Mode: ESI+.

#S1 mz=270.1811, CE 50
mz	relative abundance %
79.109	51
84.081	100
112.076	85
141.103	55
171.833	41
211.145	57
Best ion formula, uncertain: C13H24N3O3+. Confidence 0.60. RT = 17.3 min.
Peak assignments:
  211.145 C11H19N2O2+ (C2H5NO lost)
  112.076 C6H10NO+
  84.081 C5H10N+

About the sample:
Organism: Escherichia coli
Mass spectrometer: Thermo Orbitrap Exploris 240
Material: culture supernatant
Time: 4 h
Dose: 4x MIC
Strain: clinical isolate
Dataset: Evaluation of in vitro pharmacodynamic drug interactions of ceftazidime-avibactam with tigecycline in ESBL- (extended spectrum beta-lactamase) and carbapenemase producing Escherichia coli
